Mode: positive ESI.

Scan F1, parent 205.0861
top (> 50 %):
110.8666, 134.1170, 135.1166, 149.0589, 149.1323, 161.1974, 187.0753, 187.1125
Ion formula probably C12H13O3+. The call may need more than this one scan. Retention time: 2749 s.

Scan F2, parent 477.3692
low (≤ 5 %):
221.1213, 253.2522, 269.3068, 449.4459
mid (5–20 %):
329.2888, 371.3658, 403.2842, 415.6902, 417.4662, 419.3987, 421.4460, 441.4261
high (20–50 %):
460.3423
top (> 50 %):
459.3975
Ion formula probably C28H49N2O4+. Much of the strong signal is not assigned to this ion. Retention time: 2754 s.

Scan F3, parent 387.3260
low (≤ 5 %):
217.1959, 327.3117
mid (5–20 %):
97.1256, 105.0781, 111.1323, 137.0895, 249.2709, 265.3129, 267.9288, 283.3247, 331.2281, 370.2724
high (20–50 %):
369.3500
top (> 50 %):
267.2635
Ion formula probably C26H43O2+. Retention time: 2767 s.

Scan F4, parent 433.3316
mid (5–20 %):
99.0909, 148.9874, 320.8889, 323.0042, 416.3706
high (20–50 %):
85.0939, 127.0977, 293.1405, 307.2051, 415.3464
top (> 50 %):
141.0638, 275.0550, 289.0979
Ion formula probably C27H45O4+. This scan alone may not settle the call. Much of the strong signal is not assigned to this ion. Retention time: 2792 s.

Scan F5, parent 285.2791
mid (5–20 %):
101.0599 [C5H9O2+], 111.0799 [C7H11O+], 116.9683, 131.1069 [C7H15O2+], 201.1851 [C12H25O2+ loss of C6H12]
high (20–50 %):
95.0856 [C7H11+], 97.1014 [C7H13+], 109.1013 [C8H13+], 117.0914 [C6H13O2+], 121.1010 [C9H13+], 135.1166 [C10H15+], 139.1121 [C9H15O+]
top (> 50 %):
103.0754 [C5H11O2+], 285.2811 [C18H37O2+ precursor]
Tentatively Methyl heptadecanoate, CCCCCCCCCCCCCCCCC(=O)OC or a related isomer (C18H36O2, [M+H]+). Class: Fatty Acyls. Estimated probability 0.69. Retention time: 2793 s.

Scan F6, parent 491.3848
mid (5–20 %):
225.1443, 235.1698 [C15H23O2+], 341.3314, 377.4145, 417.3385 [C27H45O3+ loss of C2H6N2O], 433.3194 [C26H43NO4+•], 434.3392 [C27H46O4+•], 435.3455 [C27H47O4+ loss of C2H4N2], 445.4993, 455.4972, 474.3089, 483.0846
high (20–50 %):
431.4104
top (> 50 %):
473.3734 [C29H49N2O3+ loss of H2O]
Ion formula probably C29H51N2O4+. Estimated probability 0.83. Retention time: 2797 s.

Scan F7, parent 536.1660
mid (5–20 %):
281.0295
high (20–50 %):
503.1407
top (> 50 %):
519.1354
Reads as siloxane background ion. This scan alone may not settle the call. Estimated probability 0.93. Retention time: 2838 s.

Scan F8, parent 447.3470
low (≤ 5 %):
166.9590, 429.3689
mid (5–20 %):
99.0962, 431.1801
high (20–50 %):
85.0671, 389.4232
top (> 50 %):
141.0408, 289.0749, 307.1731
Ion formula probably C28H47O4+. Another ion of the same compound would help confirm this. Much of the strong signal is not assigned to this ion. Retention time: 2854 s.

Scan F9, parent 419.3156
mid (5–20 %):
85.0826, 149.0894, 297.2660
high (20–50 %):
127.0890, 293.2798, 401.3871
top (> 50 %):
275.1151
The ion is C26H43O4+. This scan alone may not settle the call. Much of the strong signal is not assigned to this ion. Retention time: 2873 s.

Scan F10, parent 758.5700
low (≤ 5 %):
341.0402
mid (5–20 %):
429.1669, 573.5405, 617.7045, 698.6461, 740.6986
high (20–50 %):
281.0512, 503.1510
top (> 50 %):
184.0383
Ion formula probably C42H81NO8P+. Retention time: 2878 s.

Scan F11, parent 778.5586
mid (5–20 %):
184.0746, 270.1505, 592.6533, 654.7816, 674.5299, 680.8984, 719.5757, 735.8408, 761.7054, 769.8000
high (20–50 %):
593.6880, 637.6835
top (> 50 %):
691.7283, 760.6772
Ion formula probably C41H81NO10P+. Much of the strong signal is not assigned to this ion. Retention time: 2888 s.

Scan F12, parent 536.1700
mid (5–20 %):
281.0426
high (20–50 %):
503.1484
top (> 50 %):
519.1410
Formula candidates: C24H30N3O9S+ (score 0.55, explains 84%). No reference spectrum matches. Retention time: 2904 s.

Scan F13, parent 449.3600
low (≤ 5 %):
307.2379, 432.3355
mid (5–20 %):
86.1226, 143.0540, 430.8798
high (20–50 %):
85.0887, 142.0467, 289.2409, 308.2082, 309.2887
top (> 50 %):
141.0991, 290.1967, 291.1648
Ion formula probably C26H50NaO4+. Another ion of the same compound would help confirm this. Much of the strong signal is not assigned to this ion. Retention time: 2971 s.

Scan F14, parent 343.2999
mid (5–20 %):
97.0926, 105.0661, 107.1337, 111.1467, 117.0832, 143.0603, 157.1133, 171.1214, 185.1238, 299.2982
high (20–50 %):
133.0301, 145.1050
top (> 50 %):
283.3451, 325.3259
Low-mass fragments fit 143.0603 C9H7N2+, 105.0661 C3H9N2O2+. No formula scored well. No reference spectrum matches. Retention time: 2974 s.

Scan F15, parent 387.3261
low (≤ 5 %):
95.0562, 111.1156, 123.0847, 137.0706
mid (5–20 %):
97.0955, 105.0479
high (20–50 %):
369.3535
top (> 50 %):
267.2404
The ion is C26H43O2+. This scan alone may not settle the call. Much of the strong signal is not assigned to this ion. Retention time: 2975 s.

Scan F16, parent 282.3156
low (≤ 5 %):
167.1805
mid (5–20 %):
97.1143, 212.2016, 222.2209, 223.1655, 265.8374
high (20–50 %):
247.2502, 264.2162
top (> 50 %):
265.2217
Ion formula probably C19H40N+. Retention time: 3019 s.

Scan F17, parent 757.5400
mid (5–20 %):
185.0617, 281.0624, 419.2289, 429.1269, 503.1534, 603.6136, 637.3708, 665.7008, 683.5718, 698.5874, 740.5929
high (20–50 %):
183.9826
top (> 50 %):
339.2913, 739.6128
Ion formula probably C42H78O9P+. Much of the strong signal is not assigned to this ion. Retention time: 3052 s.

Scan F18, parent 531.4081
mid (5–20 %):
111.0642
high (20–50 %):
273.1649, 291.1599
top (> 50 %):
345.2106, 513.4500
Ion formula probably C30H59O5S+. Retention time: 3075 s.

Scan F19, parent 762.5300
mid (5–20 %):
185.0770, 186.0778, 577.5189 [C37H69O4+]
top (> 50 %):
184.0734 [C5H15NO4P+]
Likely formula C40H76NO10P ([M+H]+, ion C40H77NO10P+). Class: Glycerophospholipids. Estimated probability 0.97. Retention time: 3097 s.

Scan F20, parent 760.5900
mid (5–20 %):
184.8417, 575.6136 [C40H79O+], 619.6512
top (> 50 %):
184.0305
Probably PC 34:1, C42H82NO8P, as [M+H]+. Estimated probability 0.83. Retention time: 3137 s.

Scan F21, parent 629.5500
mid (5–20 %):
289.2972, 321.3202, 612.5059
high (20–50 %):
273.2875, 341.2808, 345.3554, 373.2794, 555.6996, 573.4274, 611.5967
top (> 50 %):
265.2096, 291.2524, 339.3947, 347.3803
The ion is C41H73O4+. This scan alone may not settle the call. Retention time: 3185 s.

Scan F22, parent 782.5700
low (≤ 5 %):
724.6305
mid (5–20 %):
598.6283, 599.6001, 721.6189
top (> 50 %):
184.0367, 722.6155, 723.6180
Ion formula probably C44H81NO8P+. Much of the strong signal is not assigned to this ion. Retention time: 3380 s.

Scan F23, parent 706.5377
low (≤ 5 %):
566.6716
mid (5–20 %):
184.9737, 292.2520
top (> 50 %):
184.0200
Ion formula probably C38H77NO8P+. This scan alone may not settle the call. Retention time: 3389 s.

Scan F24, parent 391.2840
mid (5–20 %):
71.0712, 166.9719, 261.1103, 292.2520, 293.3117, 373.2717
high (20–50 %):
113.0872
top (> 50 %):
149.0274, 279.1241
Ion formula probably C24H39O4+. Much of the strong signal is not assigned to this ion. Retention time: 3483 s.

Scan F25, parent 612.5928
mid (5–20 %):
95.0857 [C7H11+], 149.0450, 221.0848, 285.0095, 287.0074, 318.3010 [C18H40NO3+], 357.0667, 576.5723 [C38H74NO2+ loss of 2 H2O]
high (20–50 %):
265.2529 [C18H33O+], 312.3263 [C20H42NO+], 594.5834 [C38H76NO3+ loss of H2O]
top (> 50 %):
264.2689 [C18H34N+], 282.2796 [C18H36NO+], 300.2902 [C18H38NO2+]
Likely formula C38H77NO4 ([M+H]+, ion C38H78NO4+). Class: Sphingolipids. Estimated probability 0.95. Retention time: 3517 s.

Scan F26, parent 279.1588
top (> 50 %):
149.0234 [C8H5O3+]
Likely formula C16H22O4 ([M+H]+, ion C16H23O4+). Class: Benzene and substituted derivatives. Estimated probability 0.99. Retention time: 3545 s.
Candidates for C16H22O4 [M+H]+, with the chance of each: 0.30 Dibutyl phthalate, CCCCOC(=O)c1ccccc1C(=O)OCCCC | 0.07 Diisobutyl phthalate, CC(C)COC(=O)c1ccccc1C(=O)OCC(C)C | 0.05 MEHP, CCCCC(CC)COC(=O)c1ccccc1C(=O)O | 0.58 other

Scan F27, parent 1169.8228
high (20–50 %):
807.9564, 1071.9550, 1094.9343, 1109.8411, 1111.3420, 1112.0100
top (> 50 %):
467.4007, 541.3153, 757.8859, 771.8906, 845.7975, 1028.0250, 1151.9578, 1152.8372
Ion formula probably C72H113O12+. Much of the strong signal is not assigned to this ion. Retention time: 3563 s.

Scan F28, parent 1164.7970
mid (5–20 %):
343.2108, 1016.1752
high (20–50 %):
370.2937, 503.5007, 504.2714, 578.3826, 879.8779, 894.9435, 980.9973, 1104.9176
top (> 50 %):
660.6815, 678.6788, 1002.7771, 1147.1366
Ion formula probably C58H106N11O13+. Retention time: 3638 s.

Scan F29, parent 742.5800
low (≤ 5 %):
367.3211 [C23H43O3+]
mid (5–20 %):
184.0734 [C5H15NO4P+], 365.3048 [C23H41O3+], 390.2766 [C20H41NO4P+], 404.2928 [C21H43NO4P+]
top (> 50 %):
339.2896 [C21H39O3+], 353.3050 [C22H41O3+]
Ion formula probably C42H81NO7P+. Retention time: 3639 s.

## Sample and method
Organism: Homo sapiens
Instrument: LTQ Orbitrap Velos
This injection: method: lipidomics, positive mode, LC-MS/MS, LTQ Orbitrap Velos; time: 12 h; treatment: icMERS-CoV infection; material: primary human airway epithelial cells; extract: MPLEx chloroform/methanol, lipid phase
Study: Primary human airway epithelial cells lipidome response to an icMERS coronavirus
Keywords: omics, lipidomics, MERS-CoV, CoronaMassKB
